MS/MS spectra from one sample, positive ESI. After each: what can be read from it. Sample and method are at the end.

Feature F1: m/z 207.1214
149.1046[67] C7H14N2Na+ (CH2N2O lost)
163.0883[84]
165.1138[495] C8H13N4+ (H3NaO lost)
166.1002[113]
166.1178[96]
167.0965[50]
190.1546[50]
193.1948[22]
207.1232[999] precursor
What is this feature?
Best ion formula, uncertain: C8H16N4NaO+. This ion alone may not settle the call. RT = 9.4 min

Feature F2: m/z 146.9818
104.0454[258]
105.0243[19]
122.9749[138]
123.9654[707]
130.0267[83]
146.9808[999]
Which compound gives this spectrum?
Reads as inorganic or metal-containing ion. RT = 9.4 min

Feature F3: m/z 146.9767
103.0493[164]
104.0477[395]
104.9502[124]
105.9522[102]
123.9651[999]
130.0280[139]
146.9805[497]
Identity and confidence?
Reads as inorganic or metal-containing ion. This scan alone may not settle the call. RT = 9.4 min

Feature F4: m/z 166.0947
82.0233[39]
85.0368[33]
107.0455[39]
124.0877[285] C6H10N3+ (C2H2O lost)
125.0705[23] C6H9N2O+ (C2H3N lost)
126.0354[7]
136.0994[27]
166.0966[999] precursor
Best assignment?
C8H12N3O+; most likely C8H11N3O as [M+H]+. No structure assigned. RT = 9.5 min.
Structure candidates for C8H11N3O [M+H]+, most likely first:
8% CC(=O)Nc1ccc(C)c(N)n1 (in silico)
4% CC(=O)Nc1cc(C)cc(N)n1 (in silico)
3% CC(=O)Nc1nc(N)ccc1C (in silico)
85% not listed

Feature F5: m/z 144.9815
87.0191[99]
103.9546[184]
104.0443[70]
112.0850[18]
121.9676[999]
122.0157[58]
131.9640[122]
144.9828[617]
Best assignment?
Reads as inorganic or metal-containing ion. RT = 9.5 min

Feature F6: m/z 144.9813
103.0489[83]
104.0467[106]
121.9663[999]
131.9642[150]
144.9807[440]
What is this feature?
Best ion formula, uncertain: C2H7ClO3P+. This scan alone may not settle the call. Some main peaks are unassigned, so the spectrum may be mixed. RT = 9.6 min

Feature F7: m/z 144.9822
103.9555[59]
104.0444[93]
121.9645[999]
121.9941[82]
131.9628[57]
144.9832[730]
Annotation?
Best ion formula, uncertain: C5H2N2NaS+. Some main peaks are unassigned, so the spectrum may be mixed. RT = 9.6 min

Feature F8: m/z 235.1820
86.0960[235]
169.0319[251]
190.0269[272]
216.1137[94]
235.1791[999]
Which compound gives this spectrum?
Best ion formula, uncertain: C14H23N2O+. This scan alone may not settle the call. RT = 9.8 min

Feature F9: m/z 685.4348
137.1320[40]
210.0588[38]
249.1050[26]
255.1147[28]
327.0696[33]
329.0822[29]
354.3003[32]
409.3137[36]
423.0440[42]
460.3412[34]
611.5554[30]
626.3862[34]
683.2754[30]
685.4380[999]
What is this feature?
Ion formula C42H63NaO4P+; adduct and structure open. This ion alone may not settle the call. RT = 9.8 min

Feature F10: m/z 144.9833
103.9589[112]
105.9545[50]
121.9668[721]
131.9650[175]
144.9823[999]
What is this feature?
Best ion formula, uncertain: C5H2N2NaS+. This scan alone may not settle the call. Some main peaks are unassigned, so the spectrum may be mixed. RT = 9.8 min

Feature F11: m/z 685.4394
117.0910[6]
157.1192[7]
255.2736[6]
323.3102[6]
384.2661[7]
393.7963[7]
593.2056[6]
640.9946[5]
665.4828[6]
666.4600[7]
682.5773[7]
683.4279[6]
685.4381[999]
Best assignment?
Best ion formula, uncertain: C42H63NaO4P+. This ion alone may not settle the call. RT = 9.8 min

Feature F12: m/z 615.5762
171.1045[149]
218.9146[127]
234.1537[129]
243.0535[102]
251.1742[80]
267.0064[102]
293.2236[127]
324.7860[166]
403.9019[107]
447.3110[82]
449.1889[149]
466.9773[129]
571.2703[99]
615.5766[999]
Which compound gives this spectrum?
Best ion formula, uncertain: C38H76N2NaO2+. This ion alone may not settle the call. RT = 9.9 min

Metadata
Source: Homo sapiens
Mass spectrometer: maXis
Preparation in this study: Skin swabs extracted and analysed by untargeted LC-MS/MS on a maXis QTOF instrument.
Clinical group: healthy
Material: skin swab
Dataset: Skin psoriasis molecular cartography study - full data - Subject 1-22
Tags: Skin, Psoriasis
